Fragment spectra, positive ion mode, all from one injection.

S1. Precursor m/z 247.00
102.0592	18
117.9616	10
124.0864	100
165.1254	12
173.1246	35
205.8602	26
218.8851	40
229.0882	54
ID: Reads as inorganic or metal-containing ion. This scan alone may not settle the call. It comes off at 18.5 min.

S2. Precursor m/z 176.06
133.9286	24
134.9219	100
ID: Reads as inorganic or metal-containing ion. This scan alone may not settle the call. It comes off at 18.5 min.

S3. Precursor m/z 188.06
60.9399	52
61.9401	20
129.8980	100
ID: Reads as inorganic or metal-containing ion. This scan alone may not settle the call. It comes off at 18.6 min.

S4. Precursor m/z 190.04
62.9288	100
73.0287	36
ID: Reads as inorganic or metal-containing ion. This scan alone may not settle the call. It comes off at 18.6 min.

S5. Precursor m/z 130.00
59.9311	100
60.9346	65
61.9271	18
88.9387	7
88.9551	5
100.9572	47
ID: Reads as inorganic or metal-containing ion. It comes off at 18.6 min.

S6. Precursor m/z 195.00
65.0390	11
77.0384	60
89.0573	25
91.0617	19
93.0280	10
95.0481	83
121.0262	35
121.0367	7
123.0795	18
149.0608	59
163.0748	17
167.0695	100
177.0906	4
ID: Unknown. It comes off at 18.6 min.

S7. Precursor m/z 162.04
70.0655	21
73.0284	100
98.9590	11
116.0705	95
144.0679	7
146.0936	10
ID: Unassigned. It comes off at 18.7 min.

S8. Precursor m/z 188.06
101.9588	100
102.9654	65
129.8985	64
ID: Reads as inorganic or metal-containing ion. This scan alone may not settle the call. It comes off at 18.7 min.

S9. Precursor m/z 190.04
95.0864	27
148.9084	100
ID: Reads as inorganic or metal-containing ion. This scan alone may not settle the call. It comes off at 18.7 min.

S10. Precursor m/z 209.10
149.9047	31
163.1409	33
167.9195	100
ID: Reads as inorganic or metal-containing ion. This scan alone may not settle the call. It comes off at 18.7 min.

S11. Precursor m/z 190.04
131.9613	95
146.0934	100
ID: Reads as inorganic or metal-containing ion. This scan alone may not settle the call. It comes off at 18.7 min.

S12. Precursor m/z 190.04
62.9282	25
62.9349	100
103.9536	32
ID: Reads as inorganic or metal-containing ion. This scan alone may not settle the call. It comes off at 18.8 min.

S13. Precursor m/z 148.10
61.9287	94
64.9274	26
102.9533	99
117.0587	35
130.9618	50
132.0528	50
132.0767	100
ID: Reads as inorganic or metal-containing ion. This scan alone may not settle the call. It comes off at 18.8 min.

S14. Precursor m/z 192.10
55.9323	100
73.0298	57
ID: Reads as inorganic or metal-containing ion. This scan alone may not settle the call. It comes off at 18.8 min.

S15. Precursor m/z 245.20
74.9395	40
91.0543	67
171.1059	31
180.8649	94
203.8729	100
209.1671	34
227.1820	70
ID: Reads as inorganic or metal-containing ion. This scan alone may not settle the call. It comes off at 18.8 min.

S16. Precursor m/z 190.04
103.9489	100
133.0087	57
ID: Reads as inorganic or metal-containing ion. This scan alone may not settle the call. It comes off at 18.8 min.

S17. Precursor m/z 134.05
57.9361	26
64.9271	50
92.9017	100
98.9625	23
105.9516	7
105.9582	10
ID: Reads as inorganic or metal-containing ion. It comes off at 18.8 min.

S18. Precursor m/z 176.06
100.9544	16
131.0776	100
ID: Reads as inorganic or metal-containing ion. This scan alone may not settle the call. It comes off at 18.9 min.

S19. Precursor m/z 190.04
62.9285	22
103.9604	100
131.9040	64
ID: Reads as inorganic or metal-containing ion. This scan alone may not settle the call. It comes off at 18.9 min.

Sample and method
Instrument: ABI Sciex 5600 TripleTOF
Run type: standard
This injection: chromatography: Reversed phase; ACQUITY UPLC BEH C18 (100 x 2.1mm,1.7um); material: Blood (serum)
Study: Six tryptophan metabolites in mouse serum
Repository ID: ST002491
